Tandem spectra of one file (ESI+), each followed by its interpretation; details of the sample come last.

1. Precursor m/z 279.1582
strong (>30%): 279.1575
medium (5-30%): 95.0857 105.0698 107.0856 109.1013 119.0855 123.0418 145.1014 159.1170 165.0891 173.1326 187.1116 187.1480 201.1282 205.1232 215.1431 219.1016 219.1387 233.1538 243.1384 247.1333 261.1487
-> Precursor loses H2O to 261.1487, CH2O2 to 233.1538, CH2O2 + H2O to 215.1431. Low-mass fragments fit 173.1326 C13H17+, 159.1170 C12H15+, 145.1014 C11H13+, 119.0855 C9H11+, 109.1013 C8H13+, 107.0856 C8H11+, 105.0698 C8H9+, 95.0857 C7H11+. Formula: undetermined. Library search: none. Observed at 476 s.

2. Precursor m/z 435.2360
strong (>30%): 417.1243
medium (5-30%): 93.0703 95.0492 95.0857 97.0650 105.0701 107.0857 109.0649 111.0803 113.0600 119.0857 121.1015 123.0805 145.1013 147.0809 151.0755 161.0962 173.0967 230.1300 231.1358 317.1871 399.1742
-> C22H36NaO7+; most likely C22H36O7 as [M+Na]+. No structure assigned. Another ion of the same compound would help confirm this. Observed at 488 s.
Peak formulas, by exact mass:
93.0703 = C7H9+
95.0492 = C6H7O+
95.0857 = C7H11+
97.0650 = C6H9O+
105.0701 = C8H9+
107.0857 = C8H11+
109.0649 = C7H9O+
111.0803 = C7H11O+
113.0600 = C6H9O2+
119.0857 = C9H11+
121.1015 = C9H13+
145.1013 = C11H13+
147.0809 = C10H11O+
151.0755 = C9H11O2+
161.0962 = C11H13O+
173.0967 = C12H13O+
230.1300 = C15H18O2+•
231.1358 = C13H20NaO2+

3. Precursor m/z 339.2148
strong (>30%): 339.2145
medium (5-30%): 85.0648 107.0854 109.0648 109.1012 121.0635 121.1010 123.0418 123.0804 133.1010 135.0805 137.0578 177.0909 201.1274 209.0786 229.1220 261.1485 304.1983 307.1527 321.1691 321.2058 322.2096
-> Low-mass fragments fit 135.0805 C9H11O+, 133.1010 C10H13+, 121.1010 C9H13+, 109.1012 C8H13+, 109.0648 C7H9O+, 107.0854 C8H11+, 85.0648 C5H9O+. Formula candidates: C17H32NaO5+ 0.23. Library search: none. Observed at 494 s.

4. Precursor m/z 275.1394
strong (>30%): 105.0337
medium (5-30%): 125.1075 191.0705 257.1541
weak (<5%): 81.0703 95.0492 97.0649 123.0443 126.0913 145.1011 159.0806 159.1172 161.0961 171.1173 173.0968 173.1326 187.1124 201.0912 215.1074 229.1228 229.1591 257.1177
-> C15H19N2O3+; most likely C15H18N2O3 as [M+H]+. No structure assigned. Another ion of the same compound would help confirm this. Observed at 495 s.
Peak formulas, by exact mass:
95.0492 = C6H7O+ loss of C9H12N2O2
105.0337 = C7H5O+ loss of C8H14N2O2
125.1075 = C7H13N2+ loss of C8H6O3
173.0968 = C12H13O+ loss of C3H6N2O2
191.0705 = C11H11O3+ loss of C4H8N2
215.1074 = C14H15O2+ loss of CH4N2O

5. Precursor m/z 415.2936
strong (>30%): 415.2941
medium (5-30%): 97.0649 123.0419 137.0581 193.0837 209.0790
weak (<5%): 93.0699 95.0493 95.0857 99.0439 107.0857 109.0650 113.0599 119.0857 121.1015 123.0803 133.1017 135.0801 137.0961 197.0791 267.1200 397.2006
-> Ion formula probably C23H40N2NaO3+. Observed at 515 s.
Peak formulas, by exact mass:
93.0699 = C7H9+
95.0493 = C6H7O+
95.0857 = C7H11+
97.0649 = C6H9O+
99.0439 = C5H7O2+
107.0857 = C8H11+
109.0650 = C7H9O+
113.0599 = C6H9O2+
119.0857 = C9H11+
121.1015 = C9H13+
123.0419 = C5H8NaO2+
133.1017 = C10H13+
135.0801 = C9H11O+
137.0581 = C6H10NaO2+
137.0961 = C9H13O+
193.0837 = C9H14NaO3+
415.2941 = C23H40N2NaO3+ (precursor)

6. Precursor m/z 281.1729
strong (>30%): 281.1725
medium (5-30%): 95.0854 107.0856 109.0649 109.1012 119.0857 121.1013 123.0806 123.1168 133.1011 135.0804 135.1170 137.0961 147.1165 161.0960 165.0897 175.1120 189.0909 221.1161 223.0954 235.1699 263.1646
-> Ion formula probably C14H26NaO4+. The call may need more than this one scan. Observed at 532 s.
Peak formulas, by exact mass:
95.0854 = C7H11+ loss of C7H15NaO4
107.0856 = C8H11+ loss of C6H15NaO4
109.0649 = C7H9O+ loss of C7H17NaO3
109.1012 = C8H13+ loss of C6H13NaO4
119.0857 = C9H11+ loss of C5H15NaO4
121.1013 = C9H13+ loss of C5H13NaO4
123.1168 = C9H15+ loss of C5H11NaO4
133.1011 = C10H13+ loss of C4H13NaO4
135.0804 = C9H11O+ loss of C5H15NaO3
135.1170 = C10H15+ loss of C4H11NaO4
137.0961 = C9H13O+ loss of C5H13NaO3
147.1165 = C11H15+ loss of C3H11NaO4
161.0960 = C11H13O+ loss of C3H13NaO3
165.0897 = C8H14NaO2+ loss of C6H12O2
175.1120 = C12H15O+ loss of C2H11NaO3
281.1725 = C14H26NaO4+ (precursor)

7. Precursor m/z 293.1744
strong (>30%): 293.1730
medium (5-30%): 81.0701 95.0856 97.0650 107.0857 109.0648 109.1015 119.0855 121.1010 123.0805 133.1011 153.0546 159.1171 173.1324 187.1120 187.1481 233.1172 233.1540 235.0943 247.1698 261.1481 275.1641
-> Precursor loses H2O to 275.1641, CH4O to 261.1481, CH2O2 to 247.1698, C2H4O2 to 233.1540. Low-mass fragments fit 173.1324 C13H17+, 159.1171 C12H15+, 153.0546 C8H9O3+, 133.1011 C10H13+, 121.1010 C9H13+, 119.0855 C9H11+, 109.1015 C8H13+, 109.0648 C7H9O+, 107.0857 C8H11+, 97.0650 C6H9O+, 95.0856 C7H11+, 81.0701 C6H9+. Formula: undetermined. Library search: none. Observed at 534 s.

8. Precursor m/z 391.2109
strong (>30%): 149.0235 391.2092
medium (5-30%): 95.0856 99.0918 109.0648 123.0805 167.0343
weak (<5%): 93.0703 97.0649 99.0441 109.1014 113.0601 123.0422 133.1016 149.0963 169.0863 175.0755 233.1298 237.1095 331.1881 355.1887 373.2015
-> C22H31O6+; most likely C22H30O6 as [M+H]+. No structure assigned. Observed at 545 s.
Peak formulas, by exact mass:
95.0856 = C7H11+
109.0648 = C7H9O+
133.1016 = C10H13+
149.0235 = C8H5O3+
167.0343 = C8H7O4+
175.0755 = C11H11O2+
373.2015 = C22H29O5+ loss of H2O
391.2092 = C22H31O6+ (precursor)

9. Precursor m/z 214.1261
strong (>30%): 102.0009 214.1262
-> Octhilinone, CCCCCCCCn1sccc1=O; C11H19NOS, [M+H]+. No standard was run. This scan alone may not settle the call. Observed at 567 s.
Peak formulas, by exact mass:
102.0009 = C3H4NOS+ loss of C8H16
214.1262 = C11H20NOS+ (precursor)
Candidates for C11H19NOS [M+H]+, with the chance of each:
Octhilinone, CCCCCCCCn1sccc1=O (0.90)
other (0.10)

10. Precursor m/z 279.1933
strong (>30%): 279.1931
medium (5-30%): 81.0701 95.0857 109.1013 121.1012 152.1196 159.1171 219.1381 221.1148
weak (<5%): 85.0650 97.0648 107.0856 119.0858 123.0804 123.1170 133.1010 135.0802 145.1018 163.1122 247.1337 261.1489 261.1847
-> Low-mass fragments fit 135.0802 C9H11O+, 123.1170 C9H15+, 109.1013 C8H13+, 97.0648 C6H9O+, 95.0857 C7H11+, 85.0650 C5H9O+, 81.0701 C6H9+. Formula: undetermined. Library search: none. Observed at 582 s.

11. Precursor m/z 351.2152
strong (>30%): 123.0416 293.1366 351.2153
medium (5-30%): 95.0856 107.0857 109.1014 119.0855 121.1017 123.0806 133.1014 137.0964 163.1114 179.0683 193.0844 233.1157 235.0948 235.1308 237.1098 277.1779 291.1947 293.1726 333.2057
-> Precursor loses H2O to 333.2057, C2H4O2 to 291.1947. Low-mass fragments fit 137.0964 C9H13O+, 133.1014 C10H13+, 121.1017 C9H13+, 119.0855 C9H11+, 109.1014 C8H13+, 107.0857 C8H11+, 95.0856 C7H11+. Formula: undetermined. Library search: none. Observed at 587 s.

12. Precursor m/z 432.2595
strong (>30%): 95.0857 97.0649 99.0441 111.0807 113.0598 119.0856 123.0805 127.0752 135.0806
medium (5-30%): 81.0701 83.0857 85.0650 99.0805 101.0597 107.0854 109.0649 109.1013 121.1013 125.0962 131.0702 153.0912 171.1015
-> C21H38NO8+; most likely C21H34O8 as [M+NH4]+. No structure assigned. Observed at 594 s.
Peak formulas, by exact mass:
81.0701 = C6H9+
83.0857 = C6H11+
85.0650 = C5H9O+
95.0857 = C7H11+
97.0649 = C6H9O+
99.0441 = C5H7O2+
99.0805 = C6H11O+
101.0597 = C5H9O2+
107.0854 = C8H11+
109.0649 = C7H9O+
109.1013 = C8H13+
111.0807 = C7H11O+
113.0598 = C6H9O2+
119.0856 = C9H11+
121.1013 = C9H13+
125.0962 = C8H13O+
127.0752 = C7H11O2+
131.0702 = C6H11O3+
135.0806 = C9H11O+
153.0912 = C9H13O2+
171.1015 = C9H15O3+

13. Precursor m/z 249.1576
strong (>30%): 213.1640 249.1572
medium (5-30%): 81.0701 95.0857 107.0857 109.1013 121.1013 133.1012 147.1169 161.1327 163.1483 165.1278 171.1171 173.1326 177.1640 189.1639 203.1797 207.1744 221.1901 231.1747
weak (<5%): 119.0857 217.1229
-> Ion formula C12H22N2NaO2+; adduct and structure open. Another ion of the same compound would help confirm this. Observed at 595 s.

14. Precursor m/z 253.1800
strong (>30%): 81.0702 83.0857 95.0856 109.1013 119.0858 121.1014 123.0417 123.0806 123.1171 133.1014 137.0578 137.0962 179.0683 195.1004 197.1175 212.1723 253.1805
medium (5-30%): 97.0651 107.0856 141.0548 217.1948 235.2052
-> C15H25O3+; most likely C15H24O3 as [M+H]+. No structure assigned. Observed at 598 s.
Peak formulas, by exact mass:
81.0702 = C6H9+ loss of C9H16O3
83.0857 = C6H11+ loss of C9H14O3
95.0856 = C7H11+ loss of C8H14O3
97.0651 = C6H9O+ loss of C9H16O2
107.0856 = C8H11+ loss of C7H14O3
109.1013 = C8H13+ loss of C7H12O3
119.0858 = C9H11+ loss of C6H14O3
121.1014 = C9H13+ loss of C6H12O3
123.1171 = C9H15+ loss of C6H10O3
133.1014 = C10H13+ loss of C5H12O3
137.0962 = C9H13O+ loss of C6H12O2
141.0548 = C7H9O3+ loss of C8H16
197.1175 = C11H17O3+ loss of C4H8
253.1805 = C15H25O3+ (precursor)

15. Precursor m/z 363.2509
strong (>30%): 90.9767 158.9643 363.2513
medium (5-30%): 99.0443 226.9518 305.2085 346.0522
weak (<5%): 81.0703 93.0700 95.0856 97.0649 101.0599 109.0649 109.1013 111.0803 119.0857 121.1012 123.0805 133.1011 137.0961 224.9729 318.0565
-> Low-mass fragments fit 121.1012 C9H13+, 99.0443 C5H7O2+, 97.0649 C6H9O+, 95.0856 C7H11+. Formula: undetermined. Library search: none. Observed at 607 s.

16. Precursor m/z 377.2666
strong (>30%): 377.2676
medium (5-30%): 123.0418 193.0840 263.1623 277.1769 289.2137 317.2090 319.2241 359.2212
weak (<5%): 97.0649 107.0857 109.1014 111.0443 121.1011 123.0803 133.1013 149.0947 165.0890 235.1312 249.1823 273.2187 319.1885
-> C21H38NaO4+; most likely C21H38O4 as [M+Na]+. No structure assigned. Observed at 612 s.
Peak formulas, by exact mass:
97.0649 = C6H9O+
107.0857 = C8H11+
109.1014 = C8H13+
111.0443 = C6H7O2+
121.1011 = C9H13+
123.0418 = C5H8NaO2+
133.1013 = C10H13+
149.0947 = C8H14NaO+
165.0890 = C8H14NaO2+
193.0840 = C9H14NaO3+ loss of C12H24O
235.1312 = C12H20NaO3+ loss of C9H18O
249.1823 = C14H26NaO2+ loss of C7H12O2
263.1623 = C14H24NaO3+ loss of C7H14O
273.2187 = C17H30NaO+ loss of C4H8O3
277.1769 = C15H26NaO3+ loss of C6H12O
289.2137 = C17H30NaO2+ loss of C4H8O2
317.2090 = C18H30NaO3+ loss of C3H8O
319.1885 = C17H28NaO4+ loss of C4H10
319.2241 = C18H32NaO3+ loss of C3H6O
377.2676 = C21H38NaO4+ (precursor)

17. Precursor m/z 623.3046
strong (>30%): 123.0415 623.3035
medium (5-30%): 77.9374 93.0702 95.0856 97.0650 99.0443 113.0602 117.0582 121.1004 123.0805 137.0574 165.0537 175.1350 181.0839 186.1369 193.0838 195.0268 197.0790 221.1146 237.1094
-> Likely (AA-BD)3 cyclic, O=C1CCCCC(=O)OCCCCOC(=O)CCCCC(=O)OCCCCOC(=O)CCCCC(=O)OCCCCO1 (C30H48O12, [M+Na]+). Likely class: Carboxylic acids and derivatives. Another ion of the same compound would help confirm this. Observed at 616 s.
Peak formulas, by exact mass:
93.0702 = C7H9+
95.0856 = C7H11+
97.0650 = C6H9O+
99.0443 = C5H7O2+
113.0602 = C6H9O2+
121.1004 = C9H13+
123.0415 = C5H8NaO2+
137.0574 = C6H10NaO2+
181.0839 = C8H14NaO3+
193.0838 = C9H14NaO3+
195.0268 = C7H8NaO5+
197.0790 = C8H14NaO4+
221.1146 = C11H18NaO3+
237.1094 = C11H18NaO4+
623.3035 = C30H48NaO12+ (precursor)

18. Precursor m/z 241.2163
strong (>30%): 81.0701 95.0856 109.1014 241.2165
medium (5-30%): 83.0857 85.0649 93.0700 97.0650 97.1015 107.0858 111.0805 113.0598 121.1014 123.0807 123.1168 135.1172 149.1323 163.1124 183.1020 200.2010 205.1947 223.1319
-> C15H29O2+; most likely C15H28O2 as [M+H]+. No structure assigned. Observed at 619 s.
Peak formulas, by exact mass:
81.0701 = C6H9+ loss of C9H20O2
83.0857 = C6H11+ loss of C9H18O2
85.0649 = C5H9O+ loss of C10H20O
93.0700 = C7H9+ loss of C8H20O2
95.0856 = C7H11+ loss of C8H18O2
97.0650 = C6H9O+ loss of C9H20O
97.1015 = C7H13+ loss of C8H16O2
107.0858 = C8H11+ loss of C7H18O2
109.1014 = C8H13+ loss of C7H16O2
111.0805 = C7H11O+ loss of C8H18O
113.0598 = C6H9O2+ loss of C9H20
121.1014 = C9H13+ loss of C6H16O2
123.1168 = C9H15+ loss of C6H14O2
205.1947 = C15H25+ loss of 2 H2O
241.2165 = C15H29O2+ (precursor)

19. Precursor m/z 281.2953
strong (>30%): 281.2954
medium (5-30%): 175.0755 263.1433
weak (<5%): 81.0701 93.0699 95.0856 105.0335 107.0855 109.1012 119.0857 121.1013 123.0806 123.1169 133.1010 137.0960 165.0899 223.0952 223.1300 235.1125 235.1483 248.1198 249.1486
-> Low-mass fragments fit 109.1012 C8H13+, 95.0856 C7H11+. Formula: undetermined. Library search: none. Observed at 619 s.

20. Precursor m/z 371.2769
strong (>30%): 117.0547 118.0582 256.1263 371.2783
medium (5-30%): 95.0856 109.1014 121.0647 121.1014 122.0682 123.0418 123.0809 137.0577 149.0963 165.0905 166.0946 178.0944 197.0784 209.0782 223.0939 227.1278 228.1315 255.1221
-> C19H40NaO5+; most likely C19H40O5 as [M+Na]+. No structure assigned. Likely class: Organooxygen compounds. Another ion of the same compound would help confirm this. Observed at 642 s.
Peak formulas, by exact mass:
95.0856 = C7H11+
109.1014 = C8H13+
117.0547 = C5H9O3+
121.0647 = C8H9O+
121.1014 = C9H13+
149.0963 = C10H13O+
371.2783 = C19H40NaO5+ (precursor)

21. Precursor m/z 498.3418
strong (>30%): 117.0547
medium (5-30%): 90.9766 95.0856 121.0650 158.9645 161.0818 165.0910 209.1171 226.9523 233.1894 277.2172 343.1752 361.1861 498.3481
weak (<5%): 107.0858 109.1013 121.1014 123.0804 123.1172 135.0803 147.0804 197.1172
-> Low-mass fragments fit 121.0650 C8H9O+, 117.0547 C5H9O3+, 95.0856 C7H11+. Formula: undetermined. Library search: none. Observed at 646 s.

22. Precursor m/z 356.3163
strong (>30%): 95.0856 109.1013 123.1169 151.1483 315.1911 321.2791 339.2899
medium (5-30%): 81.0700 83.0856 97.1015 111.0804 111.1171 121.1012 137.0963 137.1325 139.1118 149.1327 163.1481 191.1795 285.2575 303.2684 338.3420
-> C21H42NO3+; most likely C21H38O3 as [M+NH4]+. No structure assigned. Observed at 649 s.
Peak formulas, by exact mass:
81.0700 = C6H9+
83.0856 = C6H11+
95.0856 = C7H11+
97.1015 = C7H13+
109.1013 = C8H13+
111.0804 = C7H11O+
111.1171 = C8H15+
121.1012 = C9H13+
123.1169 = C9H15+
137.0963 = C9H13O+
137.1325 = C10H17+
139.1118 = C9H15O+
149.1327 = C11H17+
151.1483 = C11H19+
163.1481 = C12H19+ loss of C9H23NO3
191.1795 = C14H23+ loss of C7H19NO3
285.2575 = C21H33+ loss of H9NO3
303.2684 = C21H35O+ loss of 2 H2O + NH3
321.2791 = C21H37O2+ loss of H2O + NH3
339.2899 = C21H39O3+ loss of NH3

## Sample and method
Source given for the study: environmental samples
Instrument: Q Exactive
Material: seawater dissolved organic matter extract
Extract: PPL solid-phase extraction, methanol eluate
Setting: dark incubation experiment
Data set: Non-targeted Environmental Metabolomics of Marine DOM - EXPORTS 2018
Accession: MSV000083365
